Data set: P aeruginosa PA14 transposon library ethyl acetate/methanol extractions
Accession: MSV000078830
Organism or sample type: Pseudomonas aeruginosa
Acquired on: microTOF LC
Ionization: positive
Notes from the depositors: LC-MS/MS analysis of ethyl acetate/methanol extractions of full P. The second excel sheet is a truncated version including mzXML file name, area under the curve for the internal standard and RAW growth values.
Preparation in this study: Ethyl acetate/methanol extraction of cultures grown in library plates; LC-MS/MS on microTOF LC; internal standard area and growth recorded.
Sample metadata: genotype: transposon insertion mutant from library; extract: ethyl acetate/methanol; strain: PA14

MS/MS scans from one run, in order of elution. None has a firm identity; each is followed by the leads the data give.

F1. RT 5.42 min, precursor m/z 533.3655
83.084=16 <C6H11+>
93.066=8
95.077=8
97.053=8
105.898=11
106.076=9
123.080=9 <C8H11O+>
135.119=32
137.132=22 <C10H17+>
153.128=100 <C10H17O+>
154.131=24
161.134=31
163.152=25
171.135=43
175.144=8
179.144=24 <C12H19O+>
181.160=27 <C12H21O+>
242.881=10
ID: Tentative composition C28H53O9+. Estimated probability 0.78.
Structure candidates for C28H52O9 [M+H]+, most likely first: CCCCCCCCCC(CC(=O)OC(CCCCCCC)CC(=O)O)OC1OC(C)C(O)C(O)C1O: 30%; CCCCCCCCCC(CC(=O)O)OC(=O)CC(CCCCCCC)OC1OC(C)C(O)C(O)C1O: 30%; not listed: 40%

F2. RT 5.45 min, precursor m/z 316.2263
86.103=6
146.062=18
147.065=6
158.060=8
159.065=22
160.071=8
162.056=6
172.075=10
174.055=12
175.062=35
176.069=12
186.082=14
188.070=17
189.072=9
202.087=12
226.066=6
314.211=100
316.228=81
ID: Ion C20H30NO2+, likely [M+H]+ of C20H29NO2; structure open.

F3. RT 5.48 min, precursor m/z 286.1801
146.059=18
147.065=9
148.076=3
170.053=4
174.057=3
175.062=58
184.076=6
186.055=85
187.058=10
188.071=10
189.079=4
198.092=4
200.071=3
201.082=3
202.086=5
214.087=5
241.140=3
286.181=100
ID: Probably not a sample metabolite as such: calcium adduct ion, CaC15H29NNa+. Estimated probability 0.79.

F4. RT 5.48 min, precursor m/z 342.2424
158.061=3 <C10H8NO+>
159.068=18
162.053=6 <C9H8NO2+>
172.074=14 <C11H10NO+>
173.077=6
175.063=4
184.076=4 <C12H10NO+>
186.073=4
188.068=6
196.081=4
198.091=4 <C13H12NO+>
200.104=3
230.129=3
239.120=2
244.130=3 <C15H18NO2+>
324.241=4
340.220=8
342.241=100 <precursor>
ID: Tentative composition C22H32NO2+. Estimated probability 0.88.

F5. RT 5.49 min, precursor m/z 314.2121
146.060=18 <C9H8NO+>
159.070=18
172.076=12 <C11H10NO+>
175.059=51
176.065=6
184.075=12 <C12H10NO+>
186.058=18
187.059=8
188.070=45 <C11H10NO2+>
189.079=7
198.086=5
200.068=6 <C12H10NO2+>
202.080=8
212.049=5
214.088=12 <C13H12NO2+>
273.059=8
312.223=12
314.213=100 <precursor>
ID: Ion C20H28NO2+, likely [M+H]+ of C20H27NO2; structure open. Estimated probability 0.81.
Structure candidates for C20H27NO2 [M+H]+, most likely first: 1-methoxy-3-methyl-2-[(E)-non-2-enyl]quinolin-4-one, CCCCCCC=CCc1c(C)c(=O)c2ccccc2n1OC: 18%; 1-hydroxy-2-[(Z)-undec-4-enyl]quinolin-4-one, CCCCCCC=CCCCc1cc(=O)c2ccccc2n1O: 17%; 2-((Z)-undec-4'-enyl)-4-hydroxyquinoline N-oxide, CCCCCCC=CCCCc1cc(O)c2ccccc2[n+]1[O-]: 4%; not listed: 61%

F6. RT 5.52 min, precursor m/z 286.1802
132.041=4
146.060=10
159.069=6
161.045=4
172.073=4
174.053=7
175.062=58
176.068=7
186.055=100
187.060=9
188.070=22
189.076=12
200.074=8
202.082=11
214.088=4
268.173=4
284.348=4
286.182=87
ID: Probably not a sample metabolite as such: calcium adduct ion, CaC15H29NNa+. Estimated probability 0.79.

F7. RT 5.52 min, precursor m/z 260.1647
146.057=3
147.067=7
155.071=2
159.068=5
160.120=3
172.076=3 <C11H10NO+>
175.061=32
176.073=3
177.081=2
186.056=8
188.065=12
189.094=3
193.156=3
200.110=3
202.097=3
216.097=3
260.164=100 <precursor>
ID: Ion C16H22NO2+, likely [M+H]+ of C16H21NO2; structure open. Estimated probability 0.72.
Structure candidates for C16H21NO2 [M+H]+, most likely first: 2-heptyl-3-hydroxy-4(1H)-Quinolone, CCCCCCCc1nc2ccccc2c(O)c1O: 23%; not listed: 77%

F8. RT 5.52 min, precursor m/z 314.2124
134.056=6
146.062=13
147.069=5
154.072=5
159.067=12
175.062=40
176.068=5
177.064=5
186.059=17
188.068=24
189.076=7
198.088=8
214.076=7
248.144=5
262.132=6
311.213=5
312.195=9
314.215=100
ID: Ion C20H28NO2+, likely [M+H]+ of C20H27NO2; structure open.

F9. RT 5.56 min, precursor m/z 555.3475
169.045=21 <C6H10NaO4+>
187.063=8
211.129=41 <C10H20NaO3+>
212.135=8
229.144=3
237.154=4
239.158=6
296.170=3
357.193=72 <C18H29O7+>
358.193=9
383.210=3
385.218=10
407.277=59 <C22H40NaO5+>
408.280=18
409.290=36 <C22H42NaO5+>
410.292=5
553.334=100
555.348=46 <precursor>
ID: Ion C28H52NaO9+, likely [M+Na]+ of C28H52O9; structure open. This scan alone may not settle the call. Estimated probability 0.76.
Structure candidates for C28H52O9 [M+Na]+, most likely first: CCCCCCCCCC(CC(=O)O)OC(=O)CC(CCCCCCC)OC1OC(C)C(O)C(O)C1O: 32%; CCCCCCCCCC(CC(=O)OC(CCCCCCC)CC(=O)O)OC1OC(C)C(O)C(O)C1O: 8%; not listed: 60%

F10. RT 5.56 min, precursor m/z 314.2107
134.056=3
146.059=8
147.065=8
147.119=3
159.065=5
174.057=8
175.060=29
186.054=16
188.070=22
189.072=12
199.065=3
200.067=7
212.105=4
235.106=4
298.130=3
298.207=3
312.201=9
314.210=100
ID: Tentative composition C20H28NO2+. This scan alone may not settle the call.

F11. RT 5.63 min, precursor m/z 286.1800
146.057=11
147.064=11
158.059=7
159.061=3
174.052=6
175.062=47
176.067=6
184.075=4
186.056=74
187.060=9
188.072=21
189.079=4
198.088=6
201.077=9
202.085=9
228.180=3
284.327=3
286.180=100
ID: Probably not a sample metabolite as such: calcium adduct ion, CaC15H29NNa+. Estimated probability 0.79.

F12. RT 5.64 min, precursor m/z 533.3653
81.068=8 <C6H9+>
83.082=10
95.087=7 <C7H11+>
107.081=7
111.113=9
135.115=16
153.126=100 <C10H17O+>
154.128=10
155.139=6
161.134=11 <C12H17+>
163.149=42 <C12H19+>
171.138=40 <C10H19O2+>
172.144=6
179.141=15
181.158=69 <C12H21O+>
199.171=38 <C12H23O2+>
200.172=11
531.383=6
ID: [M+H]+ of C28H52O9; a weak lead is CCCCCCCCCC(CC(=O)OC(CCCCCCC)CC(=O)O)OC1OC(C)C(O)C(O)C1O or something close to it. Estimated probability 0.52.
Structure candidates for C28H52O9 [M+H]+, most likely first: CCCCCCCCCC(CC(=O)OC(CCCCCCC)CC(=O)O)OC1OC(C)C(O)C(O)C1O: 26%; CCCCCCCCCC(CC(=O)O)OC(=O)CC(CCCCCCC)OC1OC(C)C(O)C(O)C1O: 18%; not listed: 56%

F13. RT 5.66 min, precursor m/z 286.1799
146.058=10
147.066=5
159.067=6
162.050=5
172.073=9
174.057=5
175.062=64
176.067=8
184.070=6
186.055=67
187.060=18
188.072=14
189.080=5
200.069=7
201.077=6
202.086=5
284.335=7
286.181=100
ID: Probably not a sample metabolite as such: calcium adduct ion, CaC15H29NNa+. Estimated probability 0.79.

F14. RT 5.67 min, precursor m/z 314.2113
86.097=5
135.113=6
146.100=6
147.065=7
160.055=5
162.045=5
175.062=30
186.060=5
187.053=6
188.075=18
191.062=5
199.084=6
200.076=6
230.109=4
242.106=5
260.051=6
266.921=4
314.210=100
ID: Tentative composition C20H28NO2+.

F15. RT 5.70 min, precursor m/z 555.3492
169.044=3
187.055=6
211.130=29 <C10H20NaO3+>
212.135=3
239.161=19 <C12H24NaO3+>
240.160=3
286.185=4
357.190=28
358.194=13
385.217=16
386.211=5
409.289=51 <C22H42NaO5+>
410.291=13
411.295=4
437.222=3
535.333=6
553.340=3
555.351=100 <precursor>
ID: [M+Na]+ of C28H52O9; a weak lead is CCCCCCCCCC(CC(=O)O)OC(=O)CC(CCCCCCC)OC1OC(C)C(O)C(O)C1O or something close to it. Class: Fatty Acyls. Estimated probability 0.52.
Structure candidates for C28H52O9 [M+Na]+, most likely first: CCCCCCCCCC(CC(=O)O)OC(=O)CC(CCCCCCC)OC1OC(C)C(O)C(O)C1O: 40%; CCCCCCCCCC(CC(=O)OC(CCCCCCC)CC(=O)O)OC1OC(C)C(O)C(O)C1O: 15%; not listed: 45%

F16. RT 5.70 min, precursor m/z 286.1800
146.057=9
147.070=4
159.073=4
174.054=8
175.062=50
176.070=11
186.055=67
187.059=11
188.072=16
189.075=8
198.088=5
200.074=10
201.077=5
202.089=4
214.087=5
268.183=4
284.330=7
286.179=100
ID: Probably not a sample metabolite as such: calcium adduct ion, CaC15H29NNa+. Estimated probability 0.79.

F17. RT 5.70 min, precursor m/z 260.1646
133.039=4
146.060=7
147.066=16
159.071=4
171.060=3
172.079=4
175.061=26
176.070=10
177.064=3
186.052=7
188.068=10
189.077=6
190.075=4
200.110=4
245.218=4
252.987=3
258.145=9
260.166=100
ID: Tentative composition C16H22NO2+. This scan alone may not settle the call.

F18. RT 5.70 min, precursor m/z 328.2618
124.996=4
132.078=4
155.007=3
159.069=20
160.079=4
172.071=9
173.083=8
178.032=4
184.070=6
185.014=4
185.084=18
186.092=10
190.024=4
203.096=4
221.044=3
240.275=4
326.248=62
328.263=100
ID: Tentative composition C22H34NO+. This scan alone may not settle the call.

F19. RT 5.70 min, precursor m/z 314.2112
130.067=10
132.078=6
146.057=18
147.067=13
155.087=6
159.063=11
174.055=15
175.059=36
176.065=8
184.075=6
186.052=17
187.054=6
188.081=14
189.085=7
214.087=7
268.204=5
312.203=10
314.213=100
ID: Tentative composition C20H28NO2+.

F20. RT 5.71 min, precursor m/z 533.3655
81.066=7
85.027=5 <C4H5O2+>
95.088=5
97.068=11
107.084=7 <C8H11+>
109.100=4 <C8H13+>
135.118=21 <C10H15+>
139.140=4
153.126=100 <C10H17O+>
154.130=10
163.146=65 <C12H19+>
164.153=6
171.138=46 <C10H19O2+>
172.137=6
181.158=77 <C12H21O+>
182.159=7
199.168=38 <C12H23O2+>
531.378=10
ID: [M+H]+ of C28H52O9; a weak lead is CCCCCCCCCC(CC(=O)OC(CCCCCCC)CC(=O)O)OC1OC(C)C(O)C(O)C1O or something close to it. Estimated probability 0.52.
Structure candidates for C28H52O9 [M+H]+, most likely first: CCCCCCCCCC(CC(=O)OC(CCCCCCC)CC(=O)O)OC1OC(C)C(O)C(O)C1O: 26%; CCCCCCCCCC(CC(=O)O)OC(=O)CC(CCCCCCC)OC1OC(C)C(O)C(O)C1O: 18%; not listed: 56%

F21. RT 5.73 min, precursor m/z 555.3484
169.047=5 <C6H10NaO4+>
187.059=5
197.038=2
198.104=2
211.130=25 <C10H20NaO3+>
239.162=14
240.167=2
270.190=4
329.113=2
357.188=29
358.189=9
385.218=16
386.215=2
409.292=41 <C22H42NaO5+>
410.294=12
411.202=5 <C19H32NaO8+>
519.321=2
555.350=100 <precursor>
ID: [M+Na]+ of C28H52O9; a weak lead is CCCCCCCCCC(CC(=O)O)OC(=O)CC(CCCCCCC)OC1OC(C)C(O)C(O)C1O or something close to it. Estimated probability 0.51.
Structure candidates for C28H52O9 [M+Na]+, most likely first: CCCCCCCCCC(CC(=O)O)OC(=O)CC(CCCCCCC)OC1OC(C)C(O)C(O)C1O: 41%; CCCCCCCCCC(CC(=O)OC(CCCCCCC)CC(=O)O)OC1OC(C)C(O)C(O)C1O: 14%; not listed: 45%

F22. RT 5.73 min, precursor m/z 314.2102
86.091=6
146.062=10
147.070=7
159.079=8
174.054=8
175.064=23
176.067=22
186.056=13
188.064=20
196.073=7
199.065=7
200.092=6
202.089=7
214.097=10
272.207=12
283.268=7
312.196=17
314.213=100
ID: Tentative composition C20H28NO2+.

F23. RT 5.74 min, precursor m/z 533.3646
81.063=6
83.084=21 <C6H11+>
107.086=7 <C8H11+>
111.117=8 <C8H15+>
125.095=6 <C8H13O+>
135.115=16 <C10H15+>
137.130=5
153.126=100 <C10H17O+>
154.134=7
163.147=49 <C12H19+>
164.146=6
167.140=4
171.139=33 <C10H19O2+>
172.146=8
181.158=70 <C12H21O+>
182.160=12
199.165=45
531.381=7
ID: [M+H]+ of C28H52O9; a weak lead is CCCCCCCCCC(CC(=O)OC(CCCCCCC)CC(=O)O)OC1OC(C)C(O)C(O)C1O or something close to it. This scan alone may not settle the call. Estimated probability 0.52.
Structure candidates for C28H52O9 [M+H]+, most likely first: CCCCCCCCCC(CC(=O)OC(CCCCCCC)CC(=O)O)OC1OC(C)C(O)C(O)C1O: 24%; CCCCCCCCCC(CC(=O)O)OC(=O)CC(CCCCCCC)OC1OC(C)C(O)C(O)C1O: 17%; not listed: 59%

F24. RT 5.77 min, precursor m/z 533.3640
71.041=5
93.071=9 <C7H9+>
97.094=6
107.089=5
109.101=9 <C8H13+>
111.086=6
125.095=9 <C8H13O+>
135.119=34 <C10H15+>
153.128=73 <C10H17O+>
154.129=5
163.147=56 <C12H19+>
164.147=5
171.141=31
181.157=100 <C12H21O+>
182.165=12
199.168=43 <C12H23O2+>
200.168=8
293.067=5
ID: [M+H]+ of C28H52O9; a weak lead is CCCCCCCCCC(CC(=O)OC(CCCCCCC)CC(=O)O)OC1OC(C)C(O)C(O)C1O or something close to it. Estimated probability 0.52.
Structure candidates for C28H52O9 [M+H]+, most likely first: CCCCCCCCCC(CC(=O)OC(CCCCCCC)CC(=O)O)OC1OC(C)C(O)C(O)C1O: 26%; CCCCCCCCCC(CC(=O)O)OC(=O)CC(CCCCCCC)OC1OC(C)C(O)C(O)C1O: 18%; not listed: 56%

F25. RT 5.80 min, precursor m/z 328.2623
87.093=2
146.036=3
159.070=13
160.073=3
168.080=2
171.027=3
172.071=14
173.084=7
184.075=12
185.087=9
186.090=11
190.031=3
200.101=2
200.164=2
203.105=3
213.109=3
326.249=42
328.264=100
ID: Tentative composition C22H34NO+. This scan alone may not settle the call.
